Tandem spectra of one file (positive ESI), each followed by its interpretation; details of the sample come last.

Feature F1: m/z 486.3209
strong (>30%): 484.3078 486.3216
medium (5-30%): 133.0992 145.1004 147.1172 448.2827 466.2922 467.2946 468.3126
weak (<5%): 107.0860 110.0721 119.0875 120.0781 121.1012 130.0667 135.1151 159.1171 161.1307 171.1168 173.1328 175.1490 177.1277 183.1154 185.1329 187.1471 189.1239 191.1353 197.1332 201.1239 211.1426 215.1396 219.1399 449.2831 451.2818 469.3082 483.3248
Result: Composition C29H44NO5+; not identified further. A better scan would help confirm this. Retention 293 s.

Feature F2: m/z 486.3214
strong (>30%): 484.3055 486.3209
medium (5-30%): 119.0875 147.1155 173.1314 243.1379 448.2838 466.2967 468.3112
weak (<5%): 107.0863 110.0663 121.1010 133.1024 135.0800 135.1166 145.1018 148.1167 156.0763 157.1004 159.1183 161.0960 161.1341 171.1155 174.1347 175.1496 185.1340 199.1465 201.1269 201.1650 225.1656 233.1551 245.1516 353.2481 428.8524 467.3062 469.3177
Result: Composition C29H44NO5+; not identified further. Retention 295 s.

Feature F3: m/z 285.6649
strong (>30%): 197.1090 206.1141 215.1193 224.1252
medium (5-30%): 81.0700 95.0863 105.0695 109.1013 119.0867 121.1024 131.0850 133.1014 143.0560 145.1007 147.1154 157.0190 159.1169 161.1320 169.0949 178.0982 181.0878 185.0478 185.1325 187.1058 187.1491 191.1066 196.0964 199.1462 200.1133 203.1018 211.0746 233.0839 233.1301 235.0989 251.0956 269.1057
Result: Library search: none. Formula: undetermined. Fragments with one fitting formula: 81.0700 C6H9+. Retention 321 s.

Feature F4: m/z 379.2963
strong (>30%): 147.0807 [C10H11O+] 163.0752 [C10H11O2+] 175.0754 [C11H11O2+] 245.1905 [C17H25O+] 273.1853 344.2587 [C22H34NO2+ loss of H2O + NH3] 361.2858 [C22H37N2O2+ loss of H2O]
medium (5-30%): 72.0818 81.0706 [C6H9+] 105.0691 [C8H9+] 119.0857 [C9H11+] 123.1166 [C9H15+] 129.0697 [C10H9+] 131.0864 [C10H11+] 133.0653 [C9H9O+] 133.1010 [C10H13+] 135.0802 [C9H11O+] 143.0860 [C11H11+] 145.1010 [C11H13+] 151.0757 [C9H11O2+] 157.1016 [C12H13+] 161.0952 [C11H13O+] 164.0725 165.0913 [C10H13O2+] 171.1163 [C13H15+] 175.1113 [C12H15O+] 185.0964 [C13H13O+] 189.1260 203.1071 [C13H15O2+] 206.1192 227.1797 255.1733 290.2107 [C18H28NO2+ loss of C4H11NO] 345.2608 362.2874 379.2951 [C22H39N2O3+ (precursor)]
Result: Ion formula probably C22H39N2O3+. Retention 322 s.

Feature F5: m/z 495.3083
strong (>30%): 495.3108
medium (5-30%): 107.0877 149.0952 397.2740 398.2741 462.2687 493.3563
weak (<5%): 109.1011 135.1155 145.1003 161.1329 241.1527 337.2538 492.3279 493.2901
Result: Composition C29H44NaO5+; not identified further. Another ion of the same compound would help confirm this. Retention 341 s.

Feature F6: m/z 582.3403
strong (>30%): 146.0595 [C9H8NO+] 174.0548 [C10H8NO2+] 192.0659 [C10H10NO3+] 355.2621 [C24H35O2+]
medium (5-30%): 147.0627 193.0645 [C14H9O+] 252.2706 286.0694 356.2675 494.2831 511.2702 [C30H39O7+ loss of C4H9N] 543.2923
weak (<5%): 109.1003 [C8H13+] 147.1201 199.1523 245.1503 337.2473 350.2461 493.2070 493.2621 497.2925 513.2877 515.2981 529.2842 541.2788 579.3679 580.4343
Result: C34H48NO7+; most likely C34H47NO7 as [M+H]+. No structure assigned. A better scan would help confirm this. Retention 395 s.
Possible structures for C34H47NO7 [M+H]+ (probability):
CC(CCC(=O)O)C1CCC2C3C(O)CC4CC(OC(=O)CC5C(=O)Nc6ccccc65)CCC4(C)C3CC(O)C12C (in silico) 18%
other 82%

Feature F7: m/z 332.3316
strong (>30%): 119.0854 [C9H11+]
medium (5-30%): 91.0542 [C7H7+] 120.0884 149.1313 177.1625 212.2365 [C14H30N+] 332.3345 [C23H42N+ (precursor)]
weak (<5%): 93.0719 95.0866 107.0831 109.1012 117.0709 [C9H9+] 121.1013 [C9H13+] 123.1178 133.1001 135.1176 147.1156 159.1151 161.1318 163.0677 172.0746 175.1497 181.0123 181.0737 213.2426 214.2471 215.0592 218.1504 231.1358 240.1443 249.1491 258.1576 289.1126 303.1325 307.1209 321.1364
Result: [M]+ of C23H42N; probably Benzyl-dimethyl-tetradecylammonium, CCCCCCCCCCCCCC[N+](C)(C)Cc1ccccc1 or a near isomer. Class: Benzene and substituted derivatives. A better scan would help confirm this. Retention 438 s.
Possible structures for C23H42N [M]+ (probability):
Benzyl-dimethyl-tetradecylammonium, CCCCCCCCCCCCCC[N+](C)(C)Cc1ccccc1 83%
other 17%

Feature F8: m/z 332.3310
strong (>30%): 119.0853 [C9H11+]
medium (5-30%): 91.0532 120.0884 212.2387 332.3330 [C23H42N+ (precursor)]
weak (<5%): 93.0705 104.0616 105.0684 107.0848 109.1021 117.0697 120.0700 121.0972 123.1179 149.0538 149.1332 171.0304 177.1620 179.0349 213.2414 214.2498 215.2566 249.1477 258.1560 267.1622 289.1108 303.1219 307.1190 321.1344
Result: [M]+ of C23H42N; probably Benzyl-dimethyl-tetradecylammonium, CCCCCCCCCCCCCC[N+](C)(C)Cc1ccccc1 or a near isomer. Class: Benzene and substituted derivatives. A better scan would help confirm this. Retention 440 s.
Possible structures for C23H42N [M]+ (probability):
Benzyl-dimethyl-tetradecylammonium, CCCCCCCCCCCCCC[N+](C)(C)Cc1ccccc1 90%
other 10%

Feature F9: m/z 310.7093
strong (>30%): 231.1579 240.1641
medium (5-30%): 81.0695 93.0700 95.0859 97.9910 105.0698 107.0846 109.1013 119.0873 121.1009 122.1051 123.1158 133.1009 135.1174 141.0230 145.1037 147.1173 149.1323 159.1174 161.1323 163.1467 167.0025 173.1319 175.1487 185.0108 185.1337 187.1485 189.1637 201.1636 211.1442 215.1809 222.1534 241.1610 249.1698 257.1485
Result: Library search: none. Formula: undetermined. Fragments with one fitting formula: 109.1013 C8H13+, 105.0698 C8H9+, 95.0859 C7H11+, 93.0700 C7H9+, 81.0695 C6H9+. Retention 462 s.

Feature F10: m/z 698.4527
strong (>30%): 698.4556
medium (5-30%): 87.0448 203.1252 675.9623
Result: Reads as siloxane background ion. A better scan would help confirm this. Retention 584 s.

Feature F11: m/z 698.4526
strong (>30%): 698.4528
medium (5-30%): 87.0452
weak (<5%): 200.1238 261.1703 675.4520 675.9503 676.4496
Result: Reads as siloxane background ion. A better scan would help confirm this. Retention 587 s.

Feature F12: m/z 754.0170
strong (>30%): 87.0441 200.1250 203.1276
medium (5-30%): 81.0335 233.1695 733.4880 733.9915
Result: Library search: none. Formula: undetermined. Fragments with one fitting formula: 87.0441 C4H7O2+, 81.0335 C5H5O+. Retention 604 s.

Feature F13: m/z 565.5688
strong (>30%): 282.2792 [C18H36NO+] 310.3097 [C20H40NO+]
medium (5-30%): 158.9650 226.9529 281.2965 283.2825 299.3068 [C18H39N2O+] 300.3083 309.3294 311.3146 327.3374 [C20H43N2O+] 563.3773 565.5709 [C36H73N2O2+ (precursor)]
weak (<5%): 184.8879 282.2376 284.8185 328.3446 562.3718
Result: [M+H]+ of C36H72N2O2; probably N-[2-(hexadecanoylamino)ethyl]octadecanamide, CCCCCCCCCCCCCCCCCC(=O)NCCNC(=O)CCCCCCCCCCCCCCC or a near isomer. Class: Fatty Acyls. Retention 617 s.
Possible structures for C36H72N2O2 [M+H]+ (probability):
N-[2-(hexadecanoylamino)ethyl]octadecanamide, CCCCCCCCCCCCCCCCCC(=O)NCCNC(=O)CCCCCCCCCCCCCCC 73%
other 27%

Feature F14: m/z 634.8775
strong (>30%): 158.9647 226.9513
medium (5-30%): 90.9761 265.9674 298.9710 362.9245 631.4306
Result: Reads as inorganic or metal-containing ion. Retention 692 s.

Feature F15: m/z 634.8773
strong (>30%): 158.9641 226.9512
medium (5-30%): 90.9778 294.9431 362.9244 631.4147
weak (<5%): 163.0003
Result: Reads as inorganic or metal-containing ion. Retention 696 s.

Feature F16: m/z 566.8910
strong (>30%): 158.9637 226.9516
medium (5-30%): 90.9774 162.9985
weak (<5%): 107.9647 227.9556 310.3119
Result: Reads as inorganic or metal-containing ion. Retention 704 s.

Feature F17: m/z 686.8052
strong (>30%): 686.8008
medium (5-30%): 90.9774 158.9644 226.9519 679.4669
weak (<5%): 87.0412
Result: Reads as inorganic or metal-containing ion. Retention 721 s.

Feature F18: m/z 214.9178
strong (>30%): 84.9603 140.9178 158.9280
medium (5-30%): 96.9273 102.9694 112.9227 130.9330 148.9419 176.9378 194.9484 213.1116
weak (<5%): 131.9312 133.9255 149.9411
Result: Reads as inorganic or metal-containing ion. Retention 743 s.

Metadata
Species: Mus musculus
Acquired on: maXis
Preparation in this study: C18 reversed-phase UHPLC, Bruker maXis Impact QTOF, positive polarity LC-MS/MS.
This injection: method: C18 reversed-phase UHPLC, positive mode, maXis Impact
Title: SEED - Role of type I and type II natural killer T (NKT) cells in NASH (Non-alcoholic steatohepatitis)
